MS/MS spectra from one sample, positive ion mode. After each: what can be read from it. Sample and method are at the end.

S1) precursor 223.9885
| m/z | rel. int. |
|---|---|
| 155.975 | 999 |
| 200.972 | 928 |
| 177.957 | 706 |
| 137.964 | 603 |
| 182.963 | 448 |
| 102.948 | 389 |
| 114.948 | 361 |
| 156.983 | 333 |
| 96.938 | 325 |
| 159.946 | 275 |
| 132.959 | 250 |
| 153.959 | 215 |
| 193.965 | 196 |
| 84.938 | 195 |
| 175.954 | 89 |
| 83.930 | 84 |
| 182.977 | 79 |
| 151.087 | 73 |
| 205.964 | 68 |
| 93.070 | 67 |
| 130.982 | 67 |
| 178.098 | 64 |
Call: Likely inorganic or metal-containing ion. This scan alone may not settle the call. Observed at 0.4 min.

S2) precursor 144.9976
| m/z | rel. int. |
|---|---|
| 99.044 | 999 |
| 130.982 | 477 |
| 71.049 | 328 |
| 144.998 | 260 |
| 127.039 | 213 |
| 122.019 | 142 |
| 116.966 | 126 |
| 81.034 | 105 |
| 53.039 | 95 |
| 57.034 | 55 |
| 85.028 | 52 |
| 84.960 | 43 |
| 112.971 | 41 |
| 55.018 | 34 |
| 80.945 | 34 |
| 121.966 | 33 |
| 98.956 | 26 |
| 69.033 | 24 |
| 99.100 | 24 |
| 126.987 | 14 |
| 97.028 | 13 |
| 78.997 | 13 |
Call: Likely inorganic or metal-containing ion. This scan alone may not settle the call. Observed at 0.4 min.

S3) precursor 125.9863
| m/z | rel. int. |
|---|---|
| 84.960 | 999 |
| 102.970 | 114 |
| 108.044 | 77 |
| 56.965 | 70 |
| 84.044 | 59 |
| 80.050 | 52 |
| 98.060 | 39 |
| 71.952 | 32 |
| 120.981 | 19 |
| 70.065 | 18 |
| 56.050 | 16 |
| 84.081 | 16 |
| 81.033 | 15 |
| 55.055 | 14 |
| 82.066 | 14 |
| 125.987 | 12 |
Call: Likely calcium adduct ion: CaC3H4NO2+. Observed at 0.5 min.

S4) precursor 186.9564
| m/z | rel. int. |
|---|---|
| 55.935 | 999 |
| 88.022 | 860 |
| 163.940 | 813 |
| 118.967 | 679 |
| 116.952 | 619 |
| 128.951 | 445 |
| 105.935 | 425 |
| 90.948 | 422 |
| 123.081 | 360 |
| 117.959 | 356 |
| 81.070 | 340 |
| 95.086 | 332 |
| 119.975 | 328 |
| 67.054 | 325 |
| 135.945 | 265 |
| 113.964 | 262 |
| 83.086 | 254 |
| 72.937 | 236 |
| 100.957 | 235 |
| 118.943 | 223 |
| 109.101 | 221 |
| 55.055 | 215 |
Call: Likely inorganic or metal-containing ion. Observed at 0.6 min.

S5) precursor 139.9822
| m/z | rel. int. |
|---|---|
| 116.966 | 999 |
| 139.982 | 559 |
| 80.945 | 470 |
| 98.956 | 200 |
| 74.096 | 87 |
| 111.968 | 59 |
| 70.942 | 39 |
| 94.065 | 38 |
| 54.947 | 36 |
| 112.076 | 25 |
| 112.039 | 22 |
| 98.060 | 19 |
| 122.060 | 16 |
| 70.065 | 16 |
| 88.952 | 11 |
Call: Likely inorganic or metal-containing ion. Observed at 0.6 min.

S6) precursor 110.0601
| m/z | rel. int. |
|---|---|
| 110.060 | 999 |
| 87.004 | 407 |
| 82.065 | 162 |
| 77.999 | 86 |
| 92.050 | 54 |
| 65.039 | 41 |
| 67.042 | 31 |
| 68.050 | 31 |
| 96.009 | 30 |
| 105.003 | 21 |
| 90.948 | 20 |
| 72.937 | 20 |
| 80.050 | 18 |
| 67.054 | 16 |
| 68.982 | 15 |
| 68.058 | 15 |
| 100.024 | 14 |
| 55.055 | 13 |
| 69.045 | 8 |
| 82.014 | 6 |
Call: Precursor loses H2O to 92.050, CO to 82.065, CH3NO to 65.039. Best ion formula, uncertain: C6H8NO+. Observed at 0.6 min.

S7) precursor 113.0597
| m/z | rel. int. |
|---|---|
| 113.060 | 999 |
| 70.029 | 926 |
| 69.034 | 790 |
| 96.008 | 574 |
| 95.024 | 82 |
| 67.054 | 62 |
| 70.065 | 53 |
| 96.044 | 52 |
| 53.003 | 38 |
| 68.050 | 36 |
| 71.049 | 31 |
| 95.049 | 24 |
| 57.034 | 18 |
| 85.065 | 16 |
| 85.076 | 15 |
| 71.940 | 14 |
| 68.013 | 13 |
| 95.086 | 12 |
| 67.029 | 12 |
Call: Assigned ions: 69.034 C4H5O+, 67.054 C5H7+. C6H9O2+; most likely C6H8O2 as [M+H]+. No structure assigned. Observed at 0.5 min.

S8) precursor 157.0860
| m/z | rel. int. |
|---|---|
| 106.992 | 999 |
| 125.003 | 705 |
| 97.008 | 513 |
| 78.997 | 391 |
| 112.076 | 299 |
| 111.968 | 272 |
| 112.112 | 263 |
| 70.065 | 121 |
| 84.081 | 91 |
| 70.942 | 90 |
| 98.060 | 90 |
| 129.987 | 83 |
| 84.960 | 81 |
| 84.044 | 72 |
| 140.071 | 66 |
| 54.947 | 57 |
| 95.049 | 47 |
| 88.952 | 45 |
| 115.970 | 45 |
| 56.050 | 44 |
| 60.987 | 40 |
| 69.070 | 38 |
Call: Fragments with one fitting formula: 112.076 C6H10NO+, 98.060 C5H8NO+, 84.081 C5H10N+, 84.044 C4H6NO+. Observed at 0.5 min.

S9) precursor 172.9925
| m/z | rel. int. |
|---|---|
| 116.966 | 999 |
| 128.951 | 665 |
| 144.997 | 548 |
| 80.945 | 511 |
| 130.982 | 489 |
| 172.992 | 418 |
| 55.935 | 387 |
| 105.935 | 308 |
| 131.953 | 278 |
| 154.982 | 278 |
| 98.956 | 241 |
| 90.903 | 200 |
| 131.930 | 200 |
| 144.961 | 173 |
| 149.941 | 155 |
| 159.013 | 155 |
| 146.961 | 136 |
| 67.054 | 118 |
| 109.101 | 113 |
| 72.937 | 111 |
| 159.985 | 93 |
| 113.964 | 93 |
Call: Likely inorganic or metal-containing ion. Observed at 0.4 min.

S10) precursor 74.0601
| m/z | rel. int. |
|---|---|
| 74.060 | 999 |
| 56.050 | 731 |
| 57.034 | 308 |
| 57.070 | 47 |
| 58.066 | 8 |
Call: Precursor loses NH3 to 57.034, H2O to 56.050. Tentatively Aminoacetone, CC(=O)CN (C3H7NO, [M+H]+). Observed at 0.4 min.
Chance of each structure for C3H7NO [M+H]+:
- Aminoacetone, CC(=O)CN: 52%
- something else: 48%

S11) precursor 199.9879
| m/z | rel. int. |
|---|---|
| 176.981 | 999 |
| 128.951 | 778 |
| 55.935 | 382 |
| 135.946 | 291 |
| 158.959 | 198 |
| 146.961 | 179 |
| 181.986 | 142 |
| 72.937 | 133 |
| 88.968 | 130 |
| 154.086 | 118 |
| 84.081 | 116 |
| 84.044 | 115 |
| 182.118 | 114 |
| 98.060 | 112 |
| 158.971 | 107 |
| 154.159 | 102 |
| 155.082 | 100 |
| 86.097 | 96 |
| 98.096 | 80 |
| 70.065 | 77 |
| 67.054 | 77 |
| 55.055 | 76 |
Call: Likely iron adduct ion: FeC5H8N2O3+. Observed at 0.5 min.

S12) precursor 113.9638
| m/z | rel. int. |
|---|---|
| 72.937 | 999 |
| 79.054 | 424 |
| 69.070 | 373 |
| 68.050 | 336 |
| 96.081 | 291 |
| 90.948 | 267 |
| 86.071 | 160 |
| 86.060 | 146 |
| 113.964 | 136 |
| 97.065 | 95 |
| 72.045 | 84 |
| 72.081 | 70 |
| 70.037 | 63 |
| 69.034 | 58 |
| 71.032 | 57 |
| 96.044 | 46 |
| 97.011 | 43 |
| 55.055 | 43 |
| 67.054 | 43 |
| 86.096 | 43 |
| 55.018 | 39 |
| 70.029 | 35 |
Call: Likely iron adduct ion: FeC2H4NO+. Observed at 0.4 min.

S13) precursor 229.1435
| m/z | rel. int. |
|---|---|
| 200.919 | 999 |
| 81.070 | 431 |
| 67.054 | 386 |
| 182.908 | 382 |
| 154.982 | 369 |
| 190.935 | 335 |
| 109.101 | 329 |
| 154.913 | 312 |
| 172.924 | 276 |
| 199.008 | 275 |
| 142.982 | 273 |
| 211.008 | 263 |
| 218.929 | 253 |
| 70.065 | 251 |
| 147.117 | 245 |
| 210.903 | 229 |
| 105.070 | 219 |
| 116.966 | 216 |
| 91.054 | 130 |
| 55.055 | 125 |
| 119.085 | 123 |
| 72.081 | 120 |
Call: Fragments with one fitting formula: 109.101 C8H13+, 81.070 C6H9+, 72.081 C4H10N+, 70.065 C4H8N+, 67.054 C5H7+, 55.055 C4H7+. Observed at 0.6 min.

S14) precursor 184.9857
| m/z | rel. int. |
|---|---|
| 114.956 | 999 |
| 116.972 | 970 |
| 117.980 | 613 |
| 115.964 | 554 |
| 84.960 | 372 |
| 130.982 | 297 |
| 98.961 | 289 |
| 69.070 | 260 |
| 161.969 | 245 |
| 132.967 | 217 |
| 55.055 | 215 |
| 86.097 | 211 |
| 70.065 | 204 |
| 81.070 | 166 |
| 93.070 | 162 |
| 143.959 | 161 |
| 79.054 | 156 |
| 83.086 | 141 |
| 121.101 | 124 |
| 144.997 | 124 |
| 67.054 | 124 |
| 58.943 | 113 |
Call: Likely inorganic or metal-containing ion. This scan alone may not settle the call. Observed at 0.4 min.

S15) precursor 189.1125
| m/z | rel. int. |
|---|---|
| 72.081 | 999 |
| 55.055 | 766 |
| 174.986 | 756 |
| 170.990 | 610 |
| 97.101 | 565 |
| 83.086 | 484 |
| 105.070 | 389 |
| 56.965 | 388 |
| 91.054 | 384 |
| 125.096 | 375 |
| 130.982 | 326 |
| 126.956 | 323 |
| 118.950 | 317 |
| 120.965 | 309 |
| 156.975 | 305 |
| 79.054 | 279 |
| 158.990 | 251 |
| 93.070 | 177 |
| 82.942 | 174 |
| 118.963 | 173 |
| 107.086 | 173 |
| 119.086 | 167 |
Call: Precursor loses CH2O2 + H2O to 125.096. Fragments with one fitting formula: 125.096 C8H13O+, 97.101 C7H13+, 83.086 C6H11+, 72.081 C4H10N+, 55.055 C4H7+. Observed at 0.4 min.

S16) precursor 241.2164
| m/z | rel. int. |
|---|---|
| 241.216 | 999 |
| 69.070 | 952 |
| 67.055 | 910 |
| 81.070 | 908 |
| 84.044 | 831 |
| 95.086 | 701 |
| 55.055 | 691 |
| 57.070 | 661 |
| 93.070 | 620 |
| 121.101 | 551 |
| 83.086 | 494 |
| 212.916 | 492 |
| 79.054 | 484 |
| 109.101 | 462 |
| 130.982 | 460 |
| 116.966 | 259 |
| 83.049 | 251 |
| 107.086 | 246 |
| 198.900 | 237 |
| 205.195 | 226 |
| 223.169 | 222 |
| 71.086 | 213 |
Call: Precursor loses 2 H2O to 205.195. Fragments with one fitting formula: 109.101 C8H13+, 95.086 C7H11+, 83.086 C6H11+, 81.070 C6H9+, 69.070 C5H9+, 67.055 C5H7+, 57.070 C4H9+, 55.055 C4H7+. Observed at 0.4 min.

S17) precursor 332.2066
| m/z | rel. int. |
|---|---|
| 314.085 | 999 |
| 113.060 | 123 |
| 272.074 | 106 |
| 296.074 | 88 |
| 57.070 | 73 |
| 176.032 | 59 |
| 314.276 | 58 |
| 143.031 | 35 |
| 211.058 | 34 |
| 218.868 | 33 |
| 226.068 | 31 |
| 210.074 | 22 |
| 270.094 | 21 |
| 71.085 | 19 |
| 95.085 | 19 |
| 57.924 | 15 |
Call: Best ion formula, uncertain: C16H30NO6+. This scan alone may not settle the call. Observed at 0.6 min.

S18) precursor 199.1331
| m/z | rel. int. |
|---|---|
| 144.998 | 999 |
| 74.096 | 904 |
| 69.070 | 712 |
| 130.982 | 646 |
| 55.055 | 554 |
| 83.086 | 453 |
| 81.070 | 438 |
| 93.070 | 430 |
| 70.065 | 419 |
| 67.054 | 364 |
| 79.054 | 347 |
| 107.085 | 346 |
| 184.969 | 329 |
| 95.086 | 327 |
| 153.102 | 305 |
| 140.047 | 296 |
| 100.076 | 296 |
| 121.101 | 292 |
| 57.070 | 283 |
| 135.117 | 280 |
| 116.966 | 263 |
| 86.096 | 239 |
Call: Precursor loses CH2O2 + H2O to 135.117. Fragments with one fitting formula: 93.070 C7H9+, 83.086 C6H11+, 81.070 C6H9+, 79.054 C6H7+, 74.096 C4H12N+, 69.070 C5H9+, 67.054 C5H7+, 55.055 C4H7+. Observed at 0.4 min.

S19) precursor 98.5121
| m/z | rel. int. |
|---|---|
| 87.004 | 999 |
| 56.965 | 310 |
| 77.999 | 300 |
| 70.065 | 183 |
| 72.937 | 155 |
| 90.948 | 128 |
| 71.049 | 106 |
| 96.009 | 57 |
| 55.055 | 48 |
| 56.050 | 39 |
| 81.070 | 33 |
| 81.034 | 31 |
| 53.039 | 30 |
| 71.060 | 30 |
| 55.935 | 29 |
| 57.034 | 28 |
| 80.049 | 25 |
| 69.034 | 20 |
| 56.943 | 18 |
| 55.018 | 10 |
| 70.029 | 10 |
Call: Unknown. Observed at 0.6 min.

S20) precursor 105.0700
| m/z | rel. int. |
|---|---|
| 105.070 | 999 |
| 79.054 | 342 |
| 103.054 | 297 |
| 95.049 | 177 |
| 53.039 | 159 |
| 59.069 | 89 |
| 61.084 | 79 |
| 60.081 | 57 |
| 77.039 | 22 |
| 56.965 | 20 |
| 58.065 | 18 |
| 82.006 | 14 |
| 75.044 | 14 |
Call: Main product ions: 79.054 C6H7+, 77.039 C6H5+, 53.039 C4H5+. Composition C8H9+; not identified further. Observed at 0.5 min.

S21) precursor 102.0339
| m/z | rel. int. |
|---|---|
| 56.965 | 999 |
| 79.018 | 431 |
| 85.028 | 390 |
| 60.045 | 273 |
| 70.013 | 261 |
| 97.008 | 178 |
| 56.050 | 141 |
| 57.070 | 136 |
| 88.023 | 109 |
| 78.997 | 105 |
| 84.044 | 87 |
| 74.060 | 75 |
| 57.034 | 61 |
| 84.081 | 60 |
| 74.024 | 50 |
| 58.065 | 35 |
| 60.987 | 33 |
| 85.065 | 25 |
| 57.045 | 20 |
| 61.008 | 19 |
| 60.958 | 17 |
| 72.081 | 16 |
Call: Not annotated. Observed at 0.6 min.

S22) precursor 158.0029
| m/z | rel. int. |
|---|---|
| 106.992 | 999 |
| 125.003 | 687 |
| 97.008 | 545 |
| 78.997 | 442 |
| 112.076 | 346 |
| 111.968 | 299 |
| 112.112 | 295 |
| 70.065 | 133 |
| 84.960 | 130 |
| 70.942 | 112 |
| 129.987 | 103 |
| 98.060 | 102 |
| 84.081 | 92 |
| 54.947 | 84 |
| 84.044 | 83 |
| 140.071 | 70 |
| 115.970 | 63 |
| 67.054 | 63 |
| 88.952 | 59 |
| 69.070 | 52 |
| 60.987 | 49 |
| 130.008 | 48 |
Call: Likely inorganic or metal-containing ion. This scan alone may not settle the call. Observed at 0.5 min.

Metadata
MS platform: Q Exactive
Run type: blank
Method: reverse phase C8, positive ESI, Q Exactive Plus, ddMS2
Project: Mice GIMap Large-Intestine Positive
